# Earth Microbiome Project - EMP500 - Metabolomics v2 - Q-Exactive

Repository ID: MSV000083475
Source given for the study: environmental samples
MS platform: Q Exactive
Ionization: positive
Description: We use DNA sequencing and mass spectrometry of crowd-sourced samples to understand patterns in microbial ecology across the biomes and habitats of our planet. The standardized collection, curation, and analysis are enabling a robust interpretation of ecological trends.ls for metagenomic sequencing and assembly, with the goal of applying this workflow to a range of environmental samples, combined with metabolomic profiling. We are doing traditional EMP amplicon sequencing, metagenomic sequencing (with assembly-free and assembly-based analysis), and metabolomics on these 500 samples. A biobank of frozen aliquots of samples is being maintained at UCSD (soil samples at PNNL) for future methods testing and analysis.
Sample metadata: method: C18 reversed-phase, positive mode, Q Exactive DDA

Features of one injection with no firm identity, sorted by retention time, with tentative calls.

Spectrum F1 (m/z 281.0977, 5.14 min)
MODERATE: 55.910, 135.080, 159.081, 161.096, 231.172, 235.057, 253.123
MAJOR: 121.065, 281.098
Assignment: By mass alone: 135.080 C9H11O+, 121.065 C8H9O+.

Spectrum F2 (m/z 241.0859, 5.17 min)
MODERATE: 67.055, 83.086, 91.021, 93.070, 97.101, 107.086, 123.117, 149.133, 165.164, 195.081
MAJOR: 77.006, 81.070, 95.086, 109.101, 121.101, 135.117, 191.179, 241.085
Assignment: Ion formula probably C15H13O3+. A better scan would help confirm this.

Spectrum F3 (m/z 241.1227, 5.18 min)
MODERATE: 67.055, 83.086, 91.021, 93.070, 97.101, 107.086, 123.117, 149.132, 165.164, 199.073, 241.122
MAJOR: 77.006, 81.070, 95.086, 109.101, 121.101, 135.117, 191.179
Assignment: Ion formula probably C16H17O2+.
Fragment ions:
  67.055 C5H7+
  81.070 C6H9+
  83.086 C6H11+
  93.070 C7H9+
  95.086 C7H11+
  107.086 C8H11+
  109.101 C8H13+
  121.101 C9H13+
  241.122 C16H17O2+ (precursor)

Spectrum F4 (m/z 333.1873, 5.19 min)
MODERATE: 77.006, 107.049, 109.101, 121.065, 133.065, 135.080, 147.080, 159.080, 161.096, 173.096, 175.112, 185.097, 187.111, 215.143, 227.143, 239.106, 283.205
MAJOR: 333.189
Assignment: By mass alone: 147.080 C10H11O+, 135.080 C9H11O+, 121.065 C8H9O+, 109.101 C8H13+, 107.049 C7H7O+.

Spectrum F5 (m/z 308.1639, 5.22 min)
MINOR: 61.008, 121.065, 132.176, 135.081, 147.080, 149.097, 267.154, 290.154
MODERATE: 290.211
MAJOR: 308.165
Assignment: Mass differences fit H2O to 290.154. By mass alone: 135.081 C9H11O+, 121.065 C8H9O+.

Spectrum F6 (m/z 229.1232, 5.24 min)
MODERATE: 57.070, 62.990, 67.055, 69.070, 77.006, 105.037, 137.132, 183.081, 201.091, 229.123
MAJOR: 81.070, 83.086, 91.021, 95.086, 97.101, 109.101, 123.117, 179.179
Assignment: Mass differences fit C2H4 to 201.091, C2H6O to 183.081. By mass alone: 123.117 C9H15+, 109.101 C8H13+, 97.101 C7H13+, 95.086 C7H11+, 83.086 C6H11+, 81.070 C6H9+, 69.070 C5H9+, 67.055 C5H7+, 57.070 C4H9+.

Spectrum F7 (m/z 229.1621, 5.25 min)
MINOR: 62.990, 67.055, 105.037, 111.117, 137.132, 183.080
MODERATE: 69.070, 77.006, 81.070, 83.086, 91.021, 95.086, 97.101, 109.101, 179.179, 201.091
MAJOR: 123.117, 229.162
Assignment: Ion C13H25OS+, likely [M+H]+ of C13H24OS; structure open.
Fragment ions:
  62.990 CH3OS+
  67.055 C5H7+
  69.070 C5H9+
  77.006 C2H5OS+
  81.070 C6H9+
  83.086 C6H11+
  91.021 C3H7OS+
  95.086 C7H11+
  97.101 C7H13+
  105.037 C4H9OS+
  109.101 C8H13+
  111.117 C8H15+
  123.117 C9H15+
  137.132 C10H17+
  179.179 C13H23+
  229.162 C13H25OS+ (precursor)

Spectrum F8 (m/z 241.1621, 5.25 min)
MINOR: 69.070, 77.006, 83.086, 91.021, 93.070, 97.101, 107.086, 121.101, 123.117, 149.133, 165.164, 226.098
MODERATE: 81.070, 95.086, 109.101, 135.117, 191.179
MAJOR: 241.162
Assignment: Ion C14H25OS+, likely [M+H]+ of C14H24OS; structure open.
Fragment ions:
  69.070 C5H9+
  77.006 C2H5OS+
  81.070 C6H9+
  83.086 C6H11+
  91.021 C3H7OS+
  93.070 C7H9+
  95.086 C7H11+
  97.101 C7H13+
  107.086 C8H11+
  109.101 C8H13+
  121.101 C9H13+
  123.117 C9H15+
  135.117 C10H15+
  149.133 C11H17+
  165.164 C12H21+
  191.179 C14H23+
  241.162 C14H25OS+ (precursor)

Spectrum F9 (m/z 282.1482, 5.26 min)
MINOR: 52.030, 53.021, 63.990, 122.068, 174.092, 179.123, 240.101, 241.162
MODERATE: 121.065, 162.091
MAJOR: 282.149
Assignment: Mass differences fit C3H6 to 240.101. By mass alone: 121.065 C8H9O+.

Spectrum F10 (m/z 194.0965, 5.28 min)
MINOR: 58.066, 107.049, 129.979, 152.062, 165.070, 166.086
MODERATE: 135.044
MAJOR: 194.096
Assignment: By mass alone: 58.066 C3H8N+.

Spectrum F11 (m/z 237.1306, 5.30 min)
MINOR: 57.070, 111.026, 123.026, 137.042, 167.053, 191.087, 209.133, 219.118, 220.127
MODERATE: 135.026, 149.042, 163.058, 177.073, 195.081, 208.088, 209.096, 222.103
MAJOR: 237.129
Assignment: Ranked ion formulas (unconfirmed): C14H21OS+, score 0.67. Assuming C14H21OS+: assigned ions: 177.073 C11H13S+, 167.053 C9H11OS+, 163.058 C10H11S+, 149.042 C9H9S+, 137.042 C8H9S+, 135.026 C8H7S+, 123.026 C7H7S+, 111.026 C6H7S+, 57.070 C4H9+.

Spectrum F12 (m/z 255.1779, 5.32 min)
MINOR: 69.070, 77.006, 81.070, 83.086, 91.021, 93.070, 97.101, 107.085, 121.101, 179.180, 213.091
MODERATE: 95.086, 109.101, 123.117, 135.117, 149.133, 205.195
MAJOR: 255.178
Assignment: Ion formula probably C15H27OS+.
Fragment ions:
  69.070 C5H9+
  77.006 C2H5OS+
  81.070 C6H9+
  83.086 C6H11+
  91.021 C3H7OS+
  93.070 C7H9+
  95.086 C7H11+
  97.101 C7H13+
  107.085 C8H11+
  109.101 C8H13+
  121.101 C9H13+
  123.117 C9H15+
  135.117 C10H15+
  149.133 C11H17+
  179.180 C13H23+
  205.195 C15H25+
  255.178 C15H27OS+ (precursor)

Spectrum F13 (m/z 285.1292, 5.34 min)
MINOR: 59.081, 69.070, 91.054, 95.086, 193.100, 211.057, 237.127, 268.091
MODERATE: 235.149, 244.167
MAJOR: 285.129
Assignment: By mass alone: 95.086 C7H11+, 91.054 C7H7+, 69.070 C5H9+. Commonly read as 91.054 (benzyl or tropylium), though other structures fit.

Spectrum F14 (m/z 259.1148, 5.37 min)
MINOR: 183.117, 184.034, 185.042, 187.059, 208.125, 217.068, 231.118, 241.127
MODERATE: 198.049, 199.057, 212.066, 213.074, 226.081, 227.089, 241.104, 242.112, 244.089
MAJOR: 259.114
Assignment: Mass differences fit H2O to 241.104, CH4O to 227.089, C2H6O to 213.074. Ranked ion formulas (unconfirmed): C16H19OS+, score 0.25.

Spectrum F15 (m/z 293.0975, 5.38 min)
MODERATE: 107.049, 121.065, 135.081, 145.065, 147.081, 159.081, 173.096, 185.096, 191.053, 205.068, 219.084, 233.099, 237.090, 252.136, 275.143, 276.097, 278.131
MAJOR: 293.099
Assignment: Unassigned.
